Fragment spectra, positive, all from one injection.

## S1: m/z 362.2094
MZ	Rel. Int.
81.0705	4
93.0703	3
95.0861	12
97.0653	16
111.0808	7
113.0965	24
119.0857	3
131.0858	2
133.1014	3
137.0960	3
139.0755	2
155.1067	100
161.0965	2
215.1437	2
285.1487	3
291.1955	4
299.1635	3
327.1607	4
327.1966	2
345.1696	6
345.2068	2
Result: Low-mass fragments fit 155.1067 C9H15O2+, 113.0965 C7H13O+, 111.0808 C7H11O+, 97.0653 C6H9O+, 95.0861 C7H11+. Candidate ion formulas, none certain: C17H33NO5P+ (84% of fragment height). It comes off at 549 s.

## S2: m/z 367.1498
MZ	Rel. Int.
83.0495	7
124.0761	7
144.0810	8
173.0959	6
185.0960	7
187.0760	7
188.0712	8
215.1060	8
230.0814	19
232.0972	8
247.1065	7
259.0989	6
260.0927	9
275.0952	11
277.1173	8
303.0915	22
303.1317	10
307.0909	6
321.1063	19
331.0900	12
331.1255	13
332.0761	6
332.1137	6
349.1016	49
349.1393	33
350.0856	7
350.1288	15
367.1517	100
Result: Ion C17H23N2O7+, likely [M+H]+ of C17H22N2O7; structure open. It comes off at 89 s.

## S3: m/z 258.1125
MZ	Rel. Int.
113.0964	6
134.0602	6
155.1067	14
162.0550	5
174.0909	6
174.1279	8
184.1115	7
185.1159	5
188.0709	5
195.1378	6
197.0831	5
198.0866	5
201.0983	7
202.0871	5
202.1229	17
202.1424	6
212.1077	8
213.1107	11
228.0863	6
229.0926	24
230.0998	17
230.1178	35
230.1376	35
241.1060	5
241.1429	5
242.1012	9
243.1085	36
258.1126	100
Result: Tentative composition C15H16NO3+. This ion alone may not settle the call. It comes off at 437 s.

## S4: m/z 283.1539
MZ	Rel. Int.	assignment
99.0445	36	C5H7O2+
107.0858	49	C8H11+
119.0857	42	C9H11+
133.1013	45
135.0805	76	C9H11O+
145.1011	43
147.1171	45	C11H15+
149.0964	48	C10H13O+
151.0754	69	C9H11O2+
163.0751	53	C10H11O2+
163.1117	100	C11H15O+
173.0964	43
177.0910	63	C11H13O2+
181.0860	75	C10H13O3+
191.1066	80	C12H15O2+
205.0858	51	C12H13O3+
205.1224	41	C13H17O2+
209.0806	54	C11H13O4+
219.1021	85	C13H15O3+
219.1373	58
223.0952	42
237.1104	57
247.0967	46
247.1322	55
265.1074	71
265.1439	66	C15H21O4+
266.1391	57
283.1537	100	precursor
Result: Tentatively artemisinin, CC1CCC2C(C)C(=O)OC3OC4(C)CCC1C32OO4 (C15H22O5, [M+H]+). It comes off at 308 s.
Structure candidates for C15H22O5 [M+H]+, most likely first: artemisinin, CC1CCC2C(C)C(=O)OC3OC4(C)CCC1C32OO4: 0.61; CC1CCC2C(C)C(=O)OC23C2OOC(C)(CCC13)O2: 0.08; CC1CCC2C(C)C(=O)OC3OC4CC1C32OC4(C)O: 0.06; CC1COC2OC3(C)CCC4C(C)C(=O)CC1C24OO3: 0.06; CC1C(=O)OC2OC3(C)CCC4(OO3)C(C)CCC1C24: 0.03; none of these: 0.16

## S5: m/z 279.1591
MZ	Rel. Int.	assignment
107.0861	12	C8H11+
119.0859	12	C9H11+
131.0860	11	C10H11+
135.0807	15	C9H11O+
145.1012	14
149.0962	11	C10H13O+
159.0806	13	C11H11O+
159.1170	13
161.0961	13
173.0962	16
173.1327	16	C13H17+
175.1118	12	C12H15O+
177.0912	14	C11H13O2+
177.1274	16	C12H17O+
187.1118	12	C13H15O+
195.1017	12	C11H15O3+
201.1276	19	C14H17O+
215.1073	12	C14H15O2+
215.1431	14	C15H19O+
219.1023	12	C13H15O3+
219.1378	30	C14H19O2+
233.1165	15
233.1532	20	C15H21O2+
243.1378	13	C16H19O2+
247.1331	15	C15H19O3+
261.1133	14
261.1489	33	C16H21O3+
279.1592	100	precursor
Result: Ion C16H23O4+, likely [M+H]+ of C16H22O4; structure open. It comes off at 404 s.

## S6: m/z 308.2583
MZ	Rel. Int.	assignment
84.0814	7	C5H10N+
86.0610	8	C4H8NO+
87.0447	17	C4H7O2+
95.0861	7	C7H11+
98.0605	16	C5H8NO+
102.0553	9	C4H8NO2+
104.0710	67	C4H10NO2+
107.0859	10	C8H11+
116.0709	40	C5H10NO2+
119.0861	7	C9H11+
133.1011	8
135.0806	6	C9H11O+
145.1011	6
151.0752	9	C9H11O2+
152.0789	7
170.1177	46	C9H16NO2+
172.1333	44	C9H18NO2+
184.1335	20	C10H18NO2+
238.1800	33	C14H24NO2+
240.1959	100	C14H26NO2+
245.1538	9
273.0877	6
273.1485	17
290.1440	7
290.1790	8
291.1234	8
291.1588	23
308.2582	100	precursor
Result: Tentative composition C19H34NO2+. It comes off at 421 s.

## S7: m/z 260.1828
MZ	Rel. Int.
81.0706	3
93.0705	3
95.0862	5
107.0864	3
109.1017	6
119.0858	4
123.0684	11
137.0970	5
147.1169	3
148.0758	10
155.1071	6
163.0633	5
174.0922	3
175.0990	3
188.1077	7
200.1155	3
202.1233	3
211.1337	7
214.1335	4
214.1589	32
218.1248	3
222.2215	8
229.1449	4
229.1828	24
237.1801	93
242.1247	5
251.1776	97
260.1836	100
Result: Unknown. It comes off at 525 s.

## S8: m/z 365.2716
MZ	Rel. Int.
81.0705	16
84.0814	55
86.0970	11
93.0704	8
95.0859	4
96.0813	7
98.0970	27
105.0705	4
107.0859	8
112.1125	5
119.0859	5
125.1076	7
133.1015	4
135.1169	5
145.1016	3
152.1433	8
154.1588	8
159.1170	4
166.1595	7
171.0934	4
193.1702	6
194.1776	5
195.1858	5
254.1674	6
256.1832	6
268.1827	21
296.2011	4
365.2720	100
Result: Low-mass fragments fit 166.1595 C11H20N+, 152.1433 C10H18N+, 135.1169 C10H15+, 125.1076 C7H13N2+, 119.0859 C9H11+, 112.1125 C7H14N+, 107.0859 C8H11+, 105.0705 C8H9+, 98.0970 C6H12N+, 96.0813 C6H10N+, 95.0859 C7H11+, 93.0704 C7H9+, 86.0970 C5H12N+, 84.0814 C5H10N+. It comes off at 575 s.

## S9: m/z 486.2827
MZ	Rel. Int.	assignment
81.0706	11	C6H9+
85.0656	7	C5H9O+
93.0703	11	C7H9+
95.0498	7	C6H7O+
95.0860	12	C7H11+
105.0704	9	C8H9+
107.0857	12	C8H11+
109.0653	6	C7H9O+
109.1017	7	C8H13+
119.0859	9	C9H11+
121.1011	12
131.0858	6	C10H11+
133.1013	11
135.0803	12	C9H11O+
145.1015	9
147.0807	7	C10H11O+
147.1175	6	C11H15+
149.0969	7	C10H13O+
157.1016	6
159.0807	6	C11H11O+
159.1173	6
161.0969	7
171.1176	7	C13H15+
173.0972	6
183.1176	6	C14H15+
187.1118	6	C13H15O+
197.1332	7	C15H17+
486.2838	100	precursor
Result: Ion C26H41NNaO6+, likely [M+Na]+ of C26H41NO6; structure open. This ion alone may not settle the call. It comes off at 571 s.

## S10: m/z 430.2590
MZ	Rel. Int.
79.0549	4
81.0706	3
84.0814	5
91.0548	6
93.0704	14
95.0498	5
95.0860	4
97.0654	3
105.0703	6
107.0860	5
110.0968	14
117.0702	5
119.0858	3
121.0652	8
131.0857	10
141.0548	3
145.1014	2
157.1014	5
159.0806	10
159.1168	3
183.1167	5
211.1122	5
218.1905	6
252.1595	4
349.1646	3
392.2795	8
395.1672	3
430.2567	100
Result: Candidate ion formulas, none certain: C25H36NO5+ (87% of fragment height). If C25H36NO5+: fragment formulas: 252.1595 C14H22NO3+, 218.1905 C15H24N+, 211.1122 C15H15O+, 183.1167 C14H15+, 159.0806 C11H11O+, 141.0548 C7H9O3+, 131.0857 C10H11+, 121.0652 C8H9O+, 119.0858 C9H11+, 117.0702 C9H9+, 110.0968 C7H12N+, 107.0860 C8H11+, 105.0703 C8H9+, 97.0654 C6H9O+, 95.0860 C7H11+, 95.0498 C6H7O+, 93.0704 C7H9+, 91.0548 C7H7+, 84.0814 C5H10N+, 81.0706 C6H9+, 79.0549 C6H7+. It comes off at 416 s.

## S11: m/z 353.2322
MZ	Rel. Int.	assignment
81.0705	29	C6H9+
93.0706	34	C7H9+
95.0860	44	C7H11+
97.0652	33	C6H9O+
99.0810	70	C6H11O+
107.0858	34	C8H11+
113.0964	71	C7H13O+
119.0858	36	C9H11+
121.0650	28	C8H9O+
121.1013	40
133.1013	33
139.1118	35	C9H15O+
145.1013	31
147.1171	30	C11H15+
149.0964	29	C10H13O+
152.0709	28
157.1226	100	C9H17O2+
159.1173	28
161.0961	25
163.0754	25	C10H11O2+
173.0960	33
173.1324	32	C13H17+
271.1697	35	C18H23O2+
289.1802	36	C18H25O3+
317.1748	34
318.1780	25
335.1850	37
336.1879	27
Result: Ion C20H33O5+, likely [M+H]+ of C20H32O5; structure open. It comes off at 491 s.

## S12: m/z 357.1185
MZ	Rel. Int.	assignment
145.1010	11
159.0806	11	C11H11O+
173.0960	13
177.0909	11	C11H13O2+
187.1118	13	C13H15O+
189.0913	17	C12H13O2+
191.1067	11	C12H15O2+
203.1065	18	C13H15O2+
215.1070	13	C14H15O2+
217.0860	18	C13H13O3+
231.1015	33	C14H15O3+
233.1172	14	C14H17O3+
235.0959	16
249.1125	26	C14H17O4+
259.0970	30	C15H15O4+
259.1332	15
261.1130	12	C15H17O4+
263.0912	13	C14H15O5+
277.1078	62	C15H17O5+
277.1430	11
281.1027	12	C14H17O6+
287.0922	18
295.1175	48	C15H19O6+
305.1024	51
305.1389	20
323.1131	100
323.1496	25
341.1223	63
Result: Tentative composition C16H21O9+. This ion alone may not settle the call. It comes off at 217 s.

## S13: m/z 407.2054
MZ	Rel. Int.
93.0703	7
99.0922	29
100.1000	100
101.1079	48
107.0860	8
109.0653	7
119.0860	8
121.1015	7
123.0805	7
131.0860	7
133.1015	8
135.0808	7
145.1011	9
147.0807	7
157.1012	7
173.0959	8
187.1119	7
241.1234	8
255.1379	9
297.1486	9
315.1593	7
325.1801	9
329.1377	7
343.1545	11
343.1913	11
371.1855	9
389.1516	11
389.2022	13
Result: Low-mass fragments fit 135.0808 C9H11O+, 131.0860 C10H11+, 123.0805 C8H11O+, 119.0860 C9H11+, 109.0653 C7H9O+, 107.0860 C8H11+, 101.1079 C5H13N2+, 99.0922 C5H11N2+, 93.0703 C7H9+. It comes off at 397 s.

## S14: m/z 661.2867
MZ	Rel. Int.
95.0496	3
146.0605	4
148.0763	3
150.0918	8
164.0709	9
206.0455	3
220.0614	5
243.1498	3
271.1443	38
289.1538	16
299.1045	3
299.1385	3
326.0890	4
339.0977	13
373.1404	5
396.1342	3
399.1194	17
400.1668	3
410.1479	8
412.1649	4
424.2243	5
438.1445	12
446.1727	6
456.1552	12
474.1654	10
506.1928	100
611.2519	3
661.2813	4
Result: Low-mass fragments fit 150.0918 C9H12NO+. Candidate ion formulas, none certain: C35H41N4O9+ (91% of fragment height). It comes off at 472 s.

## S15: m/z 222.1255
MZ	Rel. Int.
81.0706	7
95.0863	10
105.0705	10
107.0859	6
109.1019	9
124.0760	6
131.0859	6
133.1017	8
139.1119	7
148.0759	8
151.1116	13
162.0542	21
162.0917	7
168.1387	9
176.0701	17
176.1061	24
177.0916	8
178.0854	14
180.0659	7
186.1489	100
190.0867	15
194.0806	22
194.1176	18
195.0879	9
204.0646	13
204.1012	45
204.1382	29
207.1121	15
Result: Neutral losses: HCl to 186.1489. Low-mass fragments fit 151.1116 C10H15O+, 139.1119 C9H15O+, 131.0859 C10H11+, 124.0760 C7H10NO+, 109.1019 C8H13+, 107.0859 C8H11+, 105.0705 C8H9+. It comes off at 256 s.

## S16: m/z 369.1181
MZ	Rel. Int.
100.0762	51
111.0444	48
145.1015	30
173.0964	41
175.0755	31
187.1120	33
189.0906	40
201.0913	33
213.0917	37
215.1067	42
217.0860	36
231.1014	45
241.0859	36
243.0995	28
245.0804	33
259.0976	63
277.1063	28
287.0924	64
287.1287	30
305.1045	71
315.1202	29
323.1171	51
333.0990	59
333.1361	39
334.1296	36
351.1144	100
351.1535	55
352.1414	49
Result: Tentative composition C17H21O9+. It comes off at 184 s.

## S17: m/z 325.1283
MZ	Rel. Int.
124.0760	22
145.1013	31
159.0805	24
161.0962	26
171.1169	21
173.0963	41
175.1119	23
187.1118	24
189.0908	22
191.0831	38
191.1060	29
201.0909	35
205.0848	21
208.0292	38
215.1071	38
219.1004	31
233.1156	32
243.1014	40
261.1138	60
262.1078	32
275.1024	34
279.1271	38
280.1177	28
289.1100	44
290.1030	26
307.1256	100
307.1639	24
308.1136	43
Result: Neutral losses: CH2O2 + H2O to 261.1138. Low-mass fragments fit 159.0805 C11H11O+, 124.0760 C7H10NO+. It comes off at 220 s.

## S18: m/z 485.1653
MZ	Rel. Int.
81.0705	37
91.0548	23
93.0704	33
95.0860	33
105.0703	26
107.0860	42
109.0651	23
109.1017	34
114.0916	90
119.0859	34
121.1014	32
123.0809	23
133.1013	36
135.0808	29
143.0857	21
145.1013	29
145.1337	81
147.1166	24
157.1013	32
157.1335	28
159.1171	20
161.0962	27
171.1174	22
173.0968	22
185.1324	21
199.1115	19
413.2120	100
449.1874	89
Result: Low-mass fragments fit 171.1174 C13H15+, 157.1335 C8H17N2O+, 145.1337 C7H17N2O+, 143.0857 C11H11+, 135.0808 C9H11O+, 123.0809 C8H11O+, 119.0859 C9H11+, 114.0916 C6H12NO+, 109.1017 C8H13+, 109.0651 C7H9O+, 107.0860 C8H11+, 105.0703 C8H9+, 95.0860 C7H11+, 93.0704 C7H9+, 91.0548 C7H7+, 81.0705 C6H9+. It comes off at 563 s.

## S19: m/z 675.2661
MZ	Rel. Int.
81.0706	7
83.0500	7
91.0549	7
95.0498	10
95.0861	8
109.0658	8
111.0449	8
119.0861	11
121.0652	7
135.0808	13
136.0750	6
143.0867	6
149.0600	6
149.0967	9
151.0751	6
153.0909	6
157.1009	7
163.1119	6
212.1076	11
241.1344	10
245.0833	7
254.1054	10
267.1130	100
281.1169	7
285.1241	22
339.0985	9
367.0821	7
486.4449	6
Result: Low-mass fragments fit 163.1119 C11H15O+, 149.0967 C10H13O+, 135.0808 C9H11O+, 121.0652 C8H9O+, 119.0861 C9H11+, 95.0861 C7H11+, 91.0549 C7H7+. It comes off at 479 s.

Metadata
Source given for the study: environmental samples
Instrument: Q Exactive
Preparation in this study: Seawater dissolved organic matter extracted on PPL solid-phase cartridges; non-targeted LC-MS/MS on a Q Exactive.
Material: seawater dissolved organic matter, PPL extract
Extract: PPL solid-phase extraction
Setting: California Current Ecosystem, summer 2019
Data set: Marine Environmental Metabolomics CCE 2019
